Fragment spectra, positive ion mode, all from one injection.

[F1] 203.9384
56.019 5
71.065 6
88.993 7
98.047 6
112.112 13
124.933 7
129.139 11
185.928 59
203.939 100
Precursor loses H2O to 185.928. Formula: undetermined. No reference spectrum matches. RT = 0.2 min

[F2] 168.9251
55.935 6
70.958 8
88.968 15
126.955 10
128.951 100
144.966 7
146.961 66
Likely inorganic or metal-containing ion. RT = 0.9 min

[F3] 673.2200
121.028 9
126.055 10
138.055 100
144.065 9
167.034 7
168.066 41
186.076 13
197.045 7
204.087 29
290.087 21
Tentative formulas, best first: C27H37N4O16+ (100% of fragment height). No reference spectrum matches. RT = 2.1 min

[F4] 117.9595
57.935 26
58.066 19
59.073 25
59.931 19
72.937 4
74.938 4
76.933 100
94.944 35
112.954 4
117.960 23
Likely inorganic or metal-containing ion. RT = 2.1 min

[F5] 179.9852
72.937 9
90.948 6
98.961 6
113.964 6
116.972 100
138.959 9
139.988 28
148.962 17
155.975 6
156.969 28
Likely iron adduct ion: FeC5H6N3O+. RT = 2.2 min

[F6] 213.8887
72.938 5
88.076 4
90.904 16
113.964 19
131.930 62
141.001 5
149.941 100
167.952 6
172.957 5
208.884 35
Likely inorganic or metal-containing ion. RT = 2.4 min

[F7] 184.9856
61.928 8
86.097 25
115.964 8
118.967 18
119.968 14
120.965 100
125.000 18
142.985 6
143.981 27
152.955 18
Likely inorganic or metal-containing ion. RT = 2.5 min

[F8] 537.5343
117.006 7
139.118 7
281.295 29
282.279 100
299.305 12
[M+H]+ of C34H68N2O2; a weak lead is N-[2-(hexadecanoylamino)ethyl]hexadecanamide, CCCCCCCCCCCCCCCC(=O)NCCNC(=O)CCCCCCCCCCCCCCC or something close to it. Likely class: Fatty Acyls. RT = 2.6 min.
Assigned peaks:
281.295: C18H37N2+
282.279: C18H36NO+
299.305: C18H39N2O+
Chance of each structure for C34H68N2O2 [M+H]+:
N-[2-(hexadecanoylamino)ethyl]hexadecanamide, CCCCCCCCCCCCCCCC(=O)NCCNC(=O)CCCCCCCCCCCCCCC (0.43)
other (0.57)

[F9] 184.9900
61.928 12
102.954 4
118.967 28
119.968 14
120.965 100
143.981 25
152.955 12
Likely inorganic or metal-containing ion. RT = 3.0 min

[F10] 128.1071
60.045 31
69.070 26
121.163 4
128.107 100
Likely formula C7H13NO ([M+H]+, ion C7H14NO+). RT = 4.5 min.
Assigned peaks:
60.045: C2H6NO+ loss of C5H8
69.070: C5H9+ loss of C2H5NO
128.107: C7H14NO+ (precursor)
Chance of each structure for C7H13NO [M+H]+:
N-cyclopentylacetamide, CC(=O)NC1CCCC1 (0.12)
other (0.88)

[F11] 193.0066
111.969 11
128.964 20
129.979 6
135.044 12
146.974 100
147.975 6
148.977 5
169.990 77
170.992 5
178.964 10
Likely inorganic or metal-containing ion. RT = 6.0 min

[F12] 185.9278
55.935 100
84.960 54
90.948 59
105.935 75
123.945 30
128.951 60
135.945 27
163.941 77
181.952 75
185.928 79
Likely inorganic or metal-containing ion. RT = 6.6 min

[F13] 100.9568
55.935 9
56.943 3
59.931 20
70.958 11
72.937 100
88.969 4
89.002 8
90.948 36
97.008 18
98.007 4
Likely inorganic or metal-containing ion. RT = 6.8 min

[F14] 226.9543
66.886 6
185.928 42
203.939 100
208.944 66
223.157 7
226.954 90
Likely inorganic or metal-containing ion. RT = 8.4 min

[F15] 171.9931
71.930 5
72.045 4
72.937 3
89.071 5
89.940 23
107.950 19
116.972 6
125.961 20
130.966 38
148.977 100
Likely inorganic or metal-containing ion. RT = 9.9 min

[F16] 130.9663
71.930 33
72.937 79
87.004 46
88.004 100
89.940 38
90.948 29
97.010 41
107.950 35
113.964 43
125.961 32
Likely inorganic or metal-containing ion. RT = 10.2 min

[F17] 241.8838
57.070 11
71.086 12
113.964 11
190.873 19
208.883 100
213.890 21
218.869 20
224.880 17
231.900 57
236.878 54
Likely inorganic or metal-containing ion. RT = 10.2 min

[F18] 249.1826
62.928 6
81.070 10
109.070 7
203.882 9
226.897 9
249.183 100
Ion formula C14H26NaO2+; adduct and structure open. Another ion of the same compound would help confirm this. RT = 10.4 min

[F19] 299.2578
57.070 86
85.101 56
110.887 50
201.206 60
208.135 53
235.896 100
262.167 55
Ion formula probably C18H35O3+. RT = 10.6 min

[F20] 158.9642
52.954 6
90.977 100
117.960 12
Likely inorganic or metal-containing ion. A better scan would help confirm this. RT = 13.5 min

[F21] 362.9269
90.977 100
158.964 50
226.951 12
Likely salt cluster ion: C5H5O10Na6+. RT = 13.8 min

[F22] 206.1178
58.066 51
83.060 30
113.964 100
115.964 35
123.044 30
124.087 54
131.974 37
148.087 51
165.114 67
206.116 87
Ion formula probably C12H16NO2+. This spectrum alone may not be enough to confirm it. RT = 13.8 min

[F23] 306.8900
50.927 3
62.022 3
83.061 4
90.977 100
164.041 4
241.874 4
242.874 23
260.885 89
Likely inorganic or metal-containing ion. RT = 13.9 min

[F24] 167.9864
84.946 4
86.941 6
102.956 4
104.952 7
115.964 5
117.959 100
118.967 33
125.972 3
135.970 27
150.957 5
Likely inorganic or metal-containing ion. RT = 13.9 min

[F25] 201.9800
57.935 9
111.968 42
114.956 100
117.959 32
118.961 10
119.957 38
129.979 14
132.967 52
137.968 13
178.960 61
Likely inorganic or metal-containing ion. RT = 14.0 min

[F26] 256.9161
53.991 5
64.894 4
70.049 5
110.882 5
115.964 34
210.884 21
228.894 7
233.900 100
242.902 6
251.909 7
Likely inorganic or metal-containing ion. RT = 14.0 min

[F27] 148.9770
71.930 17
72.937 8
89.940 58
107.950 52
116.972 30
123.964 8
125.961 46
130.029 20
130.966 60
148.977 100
Likely inorganic or metal-containing ion. RT = 14.2 min

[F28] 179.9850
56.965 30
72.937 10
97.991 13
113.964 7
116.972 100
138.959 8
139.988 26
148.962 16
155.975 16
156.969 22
Likely iron adduct ion: FeC5H6N3O+. RT = 14.4 min

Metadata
Mass spectrometer: Q Exactive
Method: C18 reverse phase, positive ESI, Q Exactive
Run type: blank
Dataset: ABX 3D Mouse Plates 17-21
